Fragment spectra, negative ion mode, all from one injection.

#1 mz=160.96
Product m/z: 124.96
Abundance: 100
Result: Best ion formula, uncertain: C6H3Cl2O-. Possibly formed in the source. Observed at 47.7 min. Energy setting: 35.

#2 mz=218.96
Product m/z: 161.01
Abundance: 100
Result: Best ion formula, uncertain: C8H5Cl2O3-. This scan alone may not settle the call. Observed at 47.6 min. Energy setting: 35.

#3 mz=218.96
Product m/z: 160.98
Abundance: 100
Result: Best ion formula, uncertain: C8H5Cl2O3-. Observed at 47.7 min. Energy setting: 35.

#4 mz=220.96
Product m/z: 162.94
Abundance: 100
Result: Best ion formula, uncertain: C8H5Cl2O3-. The selected precursor is its M+2 isotope peak. Observed at 47.6 min. Energy setting: 35.

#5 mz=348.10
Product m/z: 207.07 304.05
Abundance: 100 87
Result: [M-H]- of C16H19N3O4S; a weak lead is Ampicillin, CC1(C)SC2C(NC(=O)C(N)c3ccccc3)C(=O)N2C1C(=O)O or something close to it. This scan alone may not settle the call. (p = 0.54). Observed at 47.7 min. Energy setting: 35.
Ranked candidates for C16H19N3O4S [M-H]-: Ampicillin, CC1(C)SC2C(NC(=O)C(N)c3ccccc3)C(=O)N2C1C(=O)O, p=0.54; Penicillin T, CC1(C)SC2C(NC(=O)Cc3ccc(N)cc3)C(=O)N2C1C(=O)O, p=0.04; none of these, p=0.42

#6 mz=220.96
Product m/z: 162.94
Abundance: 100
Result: Best ion formula, uncertain: C8H5Cl2O3-. The selected precursor is its M+2 isotope peak. Observed at 47.7 min. Energy setting: 35.

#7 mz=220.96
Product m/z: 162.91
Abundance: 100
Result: Best ion formula, uncertain: C8H5Cl2O3-. The selected precursor is its M+2 isotope peak. Observed at 47.7 min. Energy setting: 35.

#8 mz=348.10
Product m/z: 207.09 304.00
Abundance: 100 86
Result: [M-H]- of C16H19N3O4S; a weak lead is Ampicillin, CC1(C)SC2C(NC(=O)C(N)c3ccccc3)C(=O)N2C1C(=O)O or something close to it. This scan alone may not settle the call. (p = 0.54). Observed at 47.6 min. Energy setting: 35.
Ranked candidates for C16H19N3O4S [M-H]-: Ampicillin, CC1(C)SC2C(NC(=O)C(N)c3ccccc3)C(=O)N2C1C(=O)O, p=0.54; Penicillin T, CC1(C)SC2C(NC(=O)Cc3ccc(N)cc3)C(=O)N2C1C(=O)O, p=0.04; none of these, p=0.42

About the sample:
Listed for the study as a whole: Jatropha curcas, blank sample
Mass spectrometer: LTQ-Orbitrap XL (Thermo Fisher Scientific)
Run details: organism: Jatropha curcas; tissue: fruit; dev stage: stage 1 (female flower-buds); isolate: KDRI2022_SE15_JC0001
Dataset: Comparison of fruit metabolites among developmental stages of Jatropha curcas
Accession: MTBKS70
